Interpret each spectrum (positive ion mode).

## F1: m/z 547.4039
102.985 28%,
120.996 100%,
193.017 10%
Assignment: Ion formula probably C30H59O6S+. Retention time: 16.8 min.
Assigned peaks: 193.017 = C6H9O5S+ | 120.996 = C3H5O3S+ | 102.985 = C3H3O2S+

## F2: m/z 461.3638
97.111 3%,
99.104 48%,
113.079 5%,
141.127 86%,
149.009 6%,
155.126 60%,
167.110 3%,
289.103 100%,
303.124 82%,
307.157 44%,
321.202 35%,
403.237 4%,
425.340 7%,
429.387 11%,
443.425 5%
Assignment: Composition C29H49O4+; not identified further. A better scan would help confirm this. Some main peaks are unassigned, so the spectrum may be mixed. Retention time: 16.0 min.

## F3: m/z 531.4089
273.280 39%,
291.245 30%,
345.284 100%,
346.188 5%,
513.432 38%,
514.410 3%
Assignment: Composition C30H59O5S+; not identified further. A better scan would help confirm this. Retention time: 16.3 min.

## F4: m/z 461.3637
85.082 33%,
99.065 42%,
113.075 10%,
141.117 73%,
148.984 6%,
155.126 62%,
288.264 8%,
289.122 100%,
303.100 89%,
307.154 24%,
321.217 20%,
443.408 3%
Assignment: Composition C29H49O4+; not identified further. A better scan would help confirm this. Some main peaks are unassigned, so the spectrum may be mixed. Retention time: 16.5 min.

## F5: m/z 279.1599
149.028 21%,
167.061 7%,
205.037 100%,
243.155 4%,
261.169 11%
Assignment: Composition C16H23O4+; not identified further. A better scan would help confirm this. Some main peaks are unassigned, so the spectrum may be mixed. Retention time: 16.1 min.

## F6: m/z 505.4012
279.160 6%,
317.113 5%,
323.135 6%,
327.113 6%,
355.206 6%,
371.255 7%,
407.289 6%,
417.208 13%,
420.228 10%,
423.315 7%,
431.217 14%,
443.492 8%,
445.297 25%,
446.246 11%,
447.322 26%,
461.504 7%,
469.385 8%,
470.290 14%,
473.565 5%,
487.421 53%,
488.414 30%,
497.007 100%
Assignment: Ion formula probably C30H53N2O4+. A better scan would help confirm this. Some main peaks are unassigned, so the spectrum may be mixed. Retention time: 16.0 min.

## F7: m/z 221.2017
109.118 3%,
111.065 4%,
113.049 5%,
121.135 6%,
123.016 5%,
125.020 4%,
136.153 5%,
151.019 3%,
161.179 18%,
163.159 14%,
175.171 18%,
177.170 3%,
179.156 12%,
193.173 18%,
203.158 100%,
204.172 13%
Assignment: Precursor loses C3H6 to 179.156, C2H4O2 to 161.179. No confident formula. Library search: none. Retention time: 15.8 min.

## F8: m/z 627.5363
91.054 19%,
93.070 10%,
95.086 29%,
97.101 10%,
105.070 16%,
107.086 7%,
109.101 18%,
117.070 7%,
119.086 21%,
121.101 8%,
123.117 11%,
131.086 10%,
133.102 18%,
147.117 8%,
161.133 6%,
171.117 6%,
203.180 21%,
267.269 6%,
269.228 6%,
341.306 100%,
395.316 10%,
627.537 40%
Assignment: Ion formula probably C41H71O4+. Retention time: 16.9 min.
Assigned peaks: 627.537 = C41H71O4+ (precursor) | 395.316 = C24H43O4+ | 341.306 = C21H41O3+ | 269.228 = C20H29+ | 267.269 = C18H35O+ | 203.180 = C15H23+ | 171.117 = C13H15+ | 161.133 = C12H17+ | 147.117 = C11H15+ | 133.102 = C10H13+ | 131.086 = C10H11+ | 123.117 = C9H15+ | 121.101 = C9H13+ | 119.086 = C9H11+ | 117.070 = C9H9+ | 109.101 = C8H13+ | 107.086 = C8H11+ | 105.070 = C8H9+ | 97.101 = C7H13+ | 95.086 = C7H11+ | 93.070 = C7H9+ | 91.054 = C7H7+

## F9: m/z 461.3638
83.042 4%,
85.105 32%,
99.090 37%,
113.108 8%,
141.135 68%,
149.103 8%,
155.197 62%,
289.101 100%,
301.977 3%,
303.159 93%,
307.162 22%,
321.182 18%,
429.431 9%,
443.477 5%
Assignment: Composition C29H49O4+; not identified further. A better scan would help confirm this. Some main peaks are unassigned, so the spectrum may be mixed. Retention time: 16.6 min.

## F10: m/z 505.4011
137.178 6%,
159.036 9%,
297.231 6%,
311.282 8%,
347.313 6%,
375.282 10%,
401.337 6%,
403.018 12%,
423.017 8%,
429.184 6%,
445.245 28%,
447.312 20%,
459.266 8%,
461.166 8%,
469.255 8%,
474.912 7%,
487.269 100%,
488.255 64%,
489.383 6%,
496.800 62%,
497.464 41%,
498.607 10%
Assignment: Ion formula probably C30H53N2O4+. A better scan would help confirm this. Some main peaks are unassigned, so the spectrum may be mixed. Retention time: 16.9 min.

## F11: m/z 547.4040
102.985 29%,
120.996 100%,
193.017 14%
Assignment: Ion formula probably C30H59O6S+. Retention time: 16.6 min.
Assigned peaks: 193.017 = C6H9O5S+ | 120.996 = C3H5O3S+ | 102.985 = C3H3O2S+

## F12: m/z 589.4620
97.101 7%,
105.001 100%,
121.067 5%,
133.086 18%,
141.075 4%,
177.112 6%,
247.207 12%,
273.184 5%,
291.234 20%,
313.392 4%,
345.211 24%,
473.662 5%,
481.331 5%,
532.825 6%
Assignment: Fragments with one fitting formula: 133.086 C6H13O3+, 97.101 C7H13+. No confident formula. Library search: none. Retention time: 16.3 min.

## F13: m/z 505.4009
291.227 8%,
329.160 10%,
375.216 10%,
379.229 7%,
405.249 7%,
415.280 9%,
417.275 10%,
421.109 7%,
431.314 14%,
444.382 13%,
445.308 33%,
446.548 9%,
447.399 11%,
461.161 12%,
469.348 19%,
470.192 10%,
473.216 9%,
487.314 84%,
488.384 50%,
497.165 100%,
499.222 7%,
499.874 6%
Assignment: Ion formula probably C30H53N2O4+. A better scan would help confirm this. Retention time: 16.7 min.

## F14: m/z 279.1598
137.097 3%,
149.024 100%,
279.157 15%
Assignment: [M+H]+ of C16H22O4; a weak lead is Dibutyl phthalate, CCCCOC(=O)c1ccccc1C(=O)OCCCC or something close to it. Retention time: 16.9 min.
Assigned peaks: 279.157 = C16H23O4+ (precursor) | 149.024 = C8H5O3+
Candidates for C16H22O4 [M+H]+, with the chance of each: Dibutyl phthalate, CCCCOC(=O)c1ccccc1C(=O)OCCCC (51%) | Diisobutyl phthalate, CC(C)COC(=O)c1ccccc1C(=O)OCC(C)C (7%) | MEHP, CCCCC(CC)COC(=O)c1ccccc1C(=O)O (5%) | something else (37%)

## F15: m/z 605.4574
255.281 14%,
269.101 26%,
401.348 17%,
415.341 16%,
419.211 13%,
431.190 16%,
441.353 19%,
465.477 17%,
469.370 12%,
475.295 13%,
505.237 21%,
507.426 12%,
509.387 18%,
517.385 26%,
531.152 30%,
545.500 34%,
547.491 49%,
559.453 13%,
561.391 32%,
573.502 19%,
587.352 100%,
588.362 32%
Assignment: Ion formula probably C40H61O4+. Retention time: 16.6 min.

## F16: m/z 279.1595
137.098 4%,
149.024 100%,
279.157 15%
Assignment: [M+H]+ of C16H22O4; a weak lead is Dibutyl phthalate, CCCCOC(=O)c1ccccc1C(=O)OCCCC or something close to it. Class: Benzene and substituted derivatives. Retention time: 16.7 min.
Assigned peaks: 279.157 = C16H23O4+ (precursor) | 149.024 = C8H5O3+
Candidates for C16H22O4 [M+H]+, with the chance of each: Dibutyl phthalate, CCCCOC(=O)c1ccccc1C(=O)OCCCC (51%) | Diisobutyl phthalate, CC(C)COC(=O)c1ccccc1C(=O)OCC(C)C (7%) | MEHP, CCCCC(CC)COC(=O)c1ccccc1C(=O)O (5%) | something else (37%)

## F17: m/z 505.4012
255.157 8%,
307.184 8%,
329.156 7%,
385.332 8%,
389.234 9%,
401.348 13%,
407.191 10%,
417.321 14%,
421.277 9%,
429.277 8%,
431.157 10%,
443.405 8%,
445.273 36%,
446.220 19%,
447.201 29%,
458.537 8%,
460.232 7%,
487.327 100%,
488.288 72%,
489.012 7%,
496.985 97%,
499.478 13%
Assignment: Ion formula probably C30H53N2O4+. A better scan would help confirm this. Some main peaks are unassigned, so the spectrum may be mixed. Retention time: 16.6 min.

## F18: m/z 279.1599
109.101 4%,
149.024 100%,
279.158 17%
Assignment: [M+H]+ of C16H22O4; a weak lead is Dibutyl phthalate, CCCCOC(=O)c1ccccc1C(=O)OCCCC or something close to it. Retention time: 16.0 min.
Assigned peaks: 279.158 = C16H23O4+ (precursor) | 149.024 = C8H5O3+ | 109.101 = C8H13+
Candidates for C16H22O4 [M+H]+, with the chance of each: Dibutyl phthalate, CCCCOC(=O)c1ccccc1C(=O)OCCCC (51%) | Diisobutyl phthalate, CC(C)COC(=O)c1ccccc1C(=O)OCC(C)C (7%) | MEHP, CCCCC(CC)COC(=O)c1ccccc1C(=O)O (5%) | something else (37%)

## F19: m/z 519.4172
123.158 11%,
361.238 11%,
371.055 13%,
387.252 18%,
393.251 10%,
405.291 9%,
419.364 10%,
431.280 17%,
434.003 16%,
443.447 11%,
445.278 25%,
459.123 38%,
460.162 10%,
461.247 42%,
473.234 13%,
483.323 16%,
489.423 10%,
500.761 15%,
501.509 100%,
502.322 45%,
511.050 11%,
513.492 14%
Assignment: Ion formula probably C31H55N2O4+. A better scan would help confirm this. Retention time: 16.1 min.

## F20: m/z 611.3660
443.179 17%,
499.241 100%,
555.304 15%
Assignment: Ion formula probably C40H52O3P+. Class: Benzene and substituted derivatives. Retention time: 16.4 min.
Assigned peaks: 555.304 = C36H44O3P+ (C4H8 lost) | 499.241 = C32H36O3P+ | 443.179 = C28H28O3P+
Candidates for C40H51O3P [M+H]+, with the chance of each: CC(C)(C)c1ccc(OP(Oc2ccc(-c3ccccc3)cc2)Oc2ccc(C(C)(C)C)cc2C(C)(C)C)c(C(C)(C)C)c1 (in silico) (10%) | something else (90%)

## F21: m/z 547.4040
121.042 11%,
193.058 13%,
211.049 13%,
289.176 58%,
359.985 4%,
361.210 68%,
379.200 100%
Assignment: Ion formula probably C30H59O6S+. A better scan would help confirm this. Some main peaks are unassigned, so the spectrum may be mixed. Retention time: 16.6 min.

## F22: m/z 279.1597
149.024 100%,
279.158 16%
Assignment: Likely formula C16H22O4 ([M+H]+, ion C16H23O4+). Class: Benzene and substituted derivatives. Retention time: 16.6 min.
Assigned peaks: 279.158 = C16H23O4+ (precursor) | 149.024 = C8H5O3+
Candidates for C16H22O4 [M+H]+, with the chance of each: Dibutyl phthalate, CCCCOC(=O)c1ccccc1C(=O)OCCCC (34%) | Diisobutyl phthalate, CC(C)COC(=O)c1ccccc1C(=O)OCC(C)C (7%) | Octyl hydrogen phthalate, CCCCCCCCOC(=O)c1ccccc1C(=O)O (6%) | something else (53%)

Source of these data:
Source: Homo sapiens
Acquired on: LTQ Velos ETD
Sample metadata: material: cerebrospinal fluid; method: LC-MS/MS lipidomics, positive mode; clinical group: reference population, no known metabolic disease
Project: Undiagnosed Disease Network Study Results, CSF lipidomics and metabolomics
Keywords: metabolomics, lipidomics, rare disease, cerebrospinal fluid, undiagnosed diseases
